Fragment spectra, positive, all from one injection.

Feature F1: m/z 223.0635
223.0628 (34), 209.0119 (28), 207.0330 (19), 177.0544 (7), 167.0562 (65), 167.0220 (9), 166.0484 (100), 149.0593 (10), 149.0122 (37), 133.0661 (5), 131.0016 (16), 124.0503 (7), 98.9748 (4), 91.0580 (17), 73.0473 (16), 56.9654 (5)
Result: Low-mass fragments fit 124.0503 C5H6N3O+. It comes off at 2.8 min.

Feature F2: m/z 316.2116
316.2110 (13, C16H30NO5+ precursor), 310.1136 (4), 128.1073 (5, C7H14NO+), 123.1172 (22, C9H15+), 115.0391 (6, C5H7O3+), 102.0916 (100, C5H12NO+), 81.0704 (8, C6H9+), 69.0990 (5), 62.0607 (4, C2H8NO+)
Result: C16H30NO5+; most likely C16H29NO5 as [M+H]+. No structure assigned. Class: Fatty Acyls. Estimated probability 0.90. It comes off at 2.8 min.
Candidates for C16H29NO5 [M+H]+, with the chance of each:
COC(=O)CCC(=O)OCCN1C(C)(C)CC(O)CC1(C)C 0.11
CC1(C)CC(OC(=O)CCCC(=O)O)CC(C)(C)N1CCO (in silico) 0.03
COC(=O)CCC(=O)OC1CC(C)(C)N(CCO)C(C)(C)C1 (in silico) 0.03
something else 0.83

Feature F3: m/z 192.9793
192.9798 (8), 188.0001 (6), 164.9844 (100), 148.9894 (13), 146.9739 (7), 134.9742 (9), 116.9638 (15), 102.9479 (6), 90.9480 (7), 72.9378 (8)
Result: Reads as inorganic or metal-containing ion. Estimated probability 0.80. It comes off at 2.8 min.

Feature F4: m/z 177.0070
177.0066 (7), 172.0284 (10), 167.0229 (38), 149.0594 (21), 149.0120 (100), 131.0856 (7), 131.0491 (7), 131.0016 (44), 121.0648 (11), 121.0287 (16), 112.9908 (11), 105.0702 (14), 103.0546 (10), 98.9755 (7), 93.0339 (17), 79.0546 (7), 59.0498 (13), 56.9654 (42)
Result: Probably not a sample metabolite as such: calcium adduct ion, CaC4H9O5+. Estimated probability 0.97. It comes off at 2.8 min.

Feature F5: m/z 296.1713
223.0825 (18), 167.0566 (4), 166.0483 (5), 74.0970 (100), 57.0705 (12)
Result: Low-mass fragments fit 74.0970 C4H12N+. It comes off at 2.9 min.

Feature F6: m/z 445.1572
223.0823 (100, C9H11N4O3+), 167.0562 (28, C6H7N4O2+), 166.0484 (39, C6H6N4O2+•)
Result: Best ion formula, uncertain: C18H21N8O6+. Estimated probability 0.57. It comes off at 3.0 min.

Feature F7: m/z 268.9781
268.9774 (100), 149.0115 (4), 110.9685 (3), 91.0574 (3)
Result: Reads as inorganic or metal-containing ion. A better scan would help confirm this. Estimated probability 0.78. It comes off at 3.1 min.

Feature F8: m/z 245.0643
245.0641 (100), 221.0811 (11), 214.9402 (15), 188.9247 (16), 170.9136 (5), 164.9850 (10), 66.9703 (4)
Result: Composition C9H10N4NaO3+; not identified further. This ion alone may not settle the call. It comes off at 3.1 min.

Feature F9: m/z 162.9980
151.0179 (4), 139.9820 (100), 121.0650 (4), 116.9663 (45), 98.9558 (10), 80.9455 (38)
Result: Reads as inorganic or metal-containing ion. Estimated probability 0.80. It comes off at 3.2 min.

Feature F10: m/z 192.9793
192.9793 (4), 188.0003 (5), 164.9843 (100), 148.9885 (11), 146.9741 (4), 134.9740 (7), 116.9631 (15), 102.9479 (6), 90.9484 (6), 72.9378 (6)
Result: Reads as inorganic or metal-containing ion. Estimated probability 0.80. It comes off at 3.2 min.

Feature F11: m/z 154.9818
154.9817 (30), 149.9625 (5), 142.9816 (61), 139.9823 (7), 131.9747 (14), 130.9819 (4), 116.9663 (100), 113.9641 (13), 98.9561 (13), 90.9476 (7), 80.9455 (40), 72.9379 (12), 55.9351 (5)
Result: Reads as inorganic or metal-containing ion. Estimated probability 0.80. It comes off at 3.4 min.

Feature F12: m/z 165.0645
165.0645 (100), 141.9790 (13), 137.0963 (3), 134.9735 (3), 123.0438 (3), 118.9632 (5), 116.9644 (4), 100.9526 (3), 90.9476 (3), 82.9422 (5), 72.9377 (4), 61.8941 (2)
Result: Low-mass fragments fit 123.0438 C7H7O2+. It comes off at 3.5 min.

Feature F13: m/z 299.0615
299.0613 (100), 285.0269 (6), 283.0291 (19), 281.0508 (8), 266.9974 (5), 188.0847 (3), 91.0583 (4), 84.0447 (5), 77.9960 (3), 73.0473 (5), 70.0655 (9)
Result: Reads as metal adduct ion. Estimated probability 0.52. It comes off at 3.6 min.

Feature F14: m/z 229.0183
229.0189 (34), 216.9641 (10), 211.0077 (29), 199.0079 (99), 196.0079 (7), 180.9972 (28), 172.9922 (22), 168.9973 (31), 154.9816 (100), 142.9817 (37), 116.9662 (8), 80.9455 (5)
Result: Precursor loses H2O to 211.0077, CH2O to 199.0079, C2H4O2 to 168.9973. It comes off at 3.6 min.

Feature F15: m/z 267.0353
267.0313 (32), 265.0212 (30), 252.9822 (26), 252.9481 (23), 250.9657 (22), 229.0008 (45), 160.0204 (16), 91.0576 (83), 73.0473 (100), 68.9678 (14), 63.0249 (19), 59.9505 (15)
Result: Reads as siloxane background ion. A better scan would help confirm this. Estimated probability 0.93. It comes off at 3.7 min.

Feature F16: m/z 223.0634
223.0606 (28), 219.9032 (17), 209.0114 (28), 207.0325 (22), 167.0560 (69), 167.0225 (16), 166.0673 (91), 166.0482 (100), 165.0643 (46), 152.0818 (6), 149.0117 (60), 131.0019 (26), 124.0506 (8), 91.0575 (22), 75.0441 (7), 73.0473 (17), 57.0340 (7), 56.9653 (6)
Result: Low-mass fragments fit 124.0506 C5H6N3O+, 75.0441 C3H7O2+, 57.0340 C3H5O+. It comes off at 3.7 min.

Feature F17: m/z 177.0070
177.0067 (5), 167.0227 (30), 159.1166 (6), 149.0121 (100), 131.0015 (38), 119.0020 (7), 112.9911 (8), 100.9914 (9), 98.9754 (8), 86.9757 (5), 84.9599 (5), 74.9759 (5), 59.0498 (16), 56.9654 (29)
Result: Probably not a sample metabolite as such: calcium adduct ion, CaC4H9O5+. Estimated probability 0.97. It comes off at 3.7 min.

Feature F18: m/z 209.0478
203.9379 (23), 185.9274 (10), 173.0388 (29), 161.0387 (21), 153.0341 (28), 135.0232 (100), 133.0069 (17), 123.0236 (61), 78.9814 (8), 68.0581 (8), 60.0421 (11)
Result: Probably not a sample metabolite as such: calcium adduct ion, CaC9H13O3+. Estimated probability 0.57. It comes off at 3.8 min.

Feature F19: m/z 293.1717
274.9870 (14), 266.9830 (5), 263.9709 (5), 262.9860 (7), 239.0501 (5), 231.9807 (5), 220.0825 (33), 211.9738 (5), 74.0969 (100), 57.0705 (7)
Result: Low-mass fragments fit 74.0969 C4H12N+. It comes off at 3.8 min.

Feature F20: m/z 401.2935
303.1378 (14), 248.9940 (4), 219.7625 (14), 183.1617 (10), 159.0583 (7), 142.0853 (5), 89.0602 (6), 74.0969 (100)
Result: Low-mass fragments fit 89.0602 C4H9O2+, 74.0969 C4H12N+. It comes off at 3.8 min.

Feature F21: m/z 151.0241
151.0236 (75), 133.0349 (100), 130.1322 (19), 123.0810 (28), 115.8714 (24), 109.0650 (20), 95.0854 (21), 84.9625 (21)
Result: No confident match or formula. It comes off at 4.1 min.

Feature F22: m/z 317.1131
317.1109 (9, C16H17N2O5+ precursor), 271.1075 (8, C15H15N2O3+ (loss of CH2O2)), 225.1028 (8, C14H13N2O+ (loss of C2H4O4)), 216.7677 (9), 188.0706 (100, C11H10NO2+), 170.0598 (6, C11H8NO+), 159.0915 (23, C10H11N2+), 146.0600 (91, C9H8NO+), 144.0808 (16, C10H10N+), 130.0499 (53, C5H8NO3+), 118.0654 (11, C8H8N+)
Result: Tentatively O=C(O)CCC(NC(Cc1c[nH]c2ccccc12)C(=O)O)C(=O)O (C16H18N2O6, [M+H-H2O]+). Estimated probability 0.54. It comes off at 4.1 min.
Candidates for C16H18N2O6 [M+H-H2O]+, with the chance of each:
O=C(O)CCC(NC(Cc1c[nH]c2ccccc12)C(=O)O)C(=O)O 0.54
O=C(CCC(O)C(=O)O)NC(Cc1c[nH]c2ccccc12)C(=O)O 0.09
something else 0.37

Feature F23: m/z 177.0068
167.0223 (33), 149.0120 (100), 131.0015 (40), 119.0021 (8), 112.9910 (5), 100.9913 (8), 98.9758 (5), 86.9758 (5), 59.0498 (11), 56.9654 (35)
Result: Probably not a sample metabolite as such: calcium adduct ion, CaC4H9O5+. Estimated probability 0.97. It comes off at 4.2 min.

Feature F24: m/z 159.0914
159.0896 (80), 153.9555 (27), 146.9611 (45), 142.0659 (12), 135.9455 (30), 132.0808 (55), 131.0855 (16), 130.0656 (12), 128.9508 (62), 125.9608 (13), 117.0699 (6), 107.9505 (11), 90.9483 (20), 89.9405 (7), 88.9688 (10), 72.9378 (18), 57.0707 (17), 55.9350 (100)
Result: Reads as inorganic or metal-containing ion. Estimated probability 0.80. It comes off at 4.2 min.

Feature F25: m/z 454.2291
173.0919 (100, C7H13N2O3+), 86.0968 (25, C5H12N+), 70.0656 (81, C4H8N+)
Result: Best ion formula, uncertain: C20H32N5O7+. Estimated probability 0.56. It comes off at 4.3 min.

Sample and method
Source: Synechococcus elongatus
MS platform: Q Exactive HF
Preparation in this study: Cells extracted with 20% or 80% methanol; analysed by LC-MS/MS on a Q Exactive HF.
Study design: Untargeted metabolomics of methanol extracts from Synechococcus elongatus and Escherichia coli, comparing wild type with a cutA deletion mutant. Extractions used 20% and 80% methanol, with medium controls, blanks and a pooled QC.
Genotype: cutA knockout
Strain: PCC 7942
Extract: 20% methanol
Project: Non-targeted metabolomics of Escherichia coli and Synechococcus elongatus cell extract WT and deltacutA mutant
